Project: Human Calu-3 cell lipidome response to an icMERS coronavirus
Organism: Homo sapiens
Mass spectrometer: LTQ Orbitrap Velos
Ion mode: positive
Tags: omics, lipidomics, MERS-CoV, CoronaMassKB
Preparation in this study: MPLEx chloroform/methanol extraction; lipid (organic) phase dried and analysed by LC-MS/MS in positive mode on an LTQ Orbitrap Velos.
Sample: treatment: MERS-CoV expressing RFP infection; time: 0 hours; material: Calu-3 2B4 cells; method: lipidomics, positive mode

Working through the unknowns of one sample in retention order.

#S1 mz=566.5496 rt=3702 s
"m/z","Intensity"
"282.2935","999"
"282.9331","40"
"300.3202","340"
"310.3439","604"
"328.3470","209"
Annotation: Composition C36H72NO3+; not identified further. This scan alone may not settle the call.

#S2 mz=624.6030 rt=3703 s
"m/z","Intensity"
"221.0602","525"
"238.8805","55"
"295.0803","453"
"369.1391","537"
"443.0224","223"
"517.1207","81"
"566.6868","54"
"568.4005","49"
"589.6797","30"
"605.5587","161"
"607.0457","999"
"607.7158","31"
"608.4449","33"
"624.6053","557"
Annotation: Likely siloxane background ion. This scan alone may not settle the call. Confidence 0.93.

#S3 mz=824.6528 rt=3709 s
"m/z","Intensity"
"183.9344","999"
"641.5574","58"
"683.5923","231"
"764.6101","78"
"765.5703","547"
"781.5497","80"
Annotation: Tentative composition C48H91NO7P+. This scan alone may not settle the call. Much of the strong signal is not assigned to this ion.

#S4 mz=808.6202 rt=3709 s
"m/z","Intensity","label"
"91.0539","118","C7H7+"
"93.0695","119","C7H9+"
"95.0853","147","C7H11+"
"97.1009","102","C7H13+"
"105.0697","61","C8H9+"
"107.0854","79","C8H11+"
"109.1010","110","C8H13+"
"119.0856","93","C9H11+"
"121.1011","116","C9H13+"
"124.9996","68","C2H6O4P+"
"131.0854","66","C10H11+"
"133.1010","79","C10H13+"
"135.1166","84","C10H15+"
"146.9817","240",""
"184.0732","999","C5H15NO4P+"
"262.2528","284","C18H32N+"
"264.2684","103","C18H34N+"
"323.3499","63",""
"356.2946","164","C24H38NO+"
"387.2893","64","C25H39O3+"
"388.2919","83",""
"419.3520","58","C27H47O3+"
Annotation: C47H87NO7P+; most likely C47H86NO7P as [M+H]+. No structure assigned. Class: Glycerophospholipids. Confidence 0.81.

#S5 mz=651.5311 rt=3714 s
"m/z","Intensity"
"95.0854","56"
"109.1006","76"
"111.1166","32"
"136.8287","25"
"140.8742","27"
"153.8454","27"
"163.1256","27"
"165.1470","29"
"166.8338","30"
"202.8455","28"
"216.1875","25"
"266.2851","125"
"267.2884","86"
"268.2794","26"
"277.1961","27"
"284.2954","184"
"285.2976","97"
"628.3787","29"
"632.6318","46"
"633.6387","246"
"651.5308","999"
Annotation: Tentative composition C41H72NaO4+. This ion alone may not settle the call.

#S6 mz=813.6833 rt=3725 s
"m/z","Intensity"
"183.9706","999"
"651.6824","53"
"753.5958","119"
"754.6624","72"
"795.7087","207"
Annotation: Tentative composition C47H94N2O6P+. This scan alone may not settle the call. Much of the strong signal is not assigned to this ion.

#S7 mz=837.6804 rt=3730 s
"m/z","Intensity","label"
"146.9819","229","C2H5NaO4P+"
"184.0735","55",""
"632.6347","68","C42H82NO2+"
"654.6154","999",""
"778.6080","451","C44H86NNaO6P+ (C3H9N lost)"
"837.6809","41","C47H95N2NaO6P+ (precursor)"
Annotation: Probably SM 42:1;O2, C47H95N2O6P, as [M+Na]+. Confidence 0.83.

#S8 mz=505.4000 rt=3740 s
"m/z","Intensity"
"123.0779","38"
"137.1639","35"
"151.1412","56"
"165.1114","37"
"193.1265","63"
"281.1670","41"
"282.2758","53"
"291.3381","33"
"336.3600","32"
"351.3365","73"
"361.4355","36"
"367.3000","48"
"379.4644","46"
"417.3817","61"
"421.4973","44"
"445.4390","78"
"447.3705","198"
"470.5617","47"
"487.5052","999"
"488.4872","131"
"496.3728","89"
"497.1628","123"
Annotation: Tentative composition C30H53N2O4+. This scan alone may not settle the call.
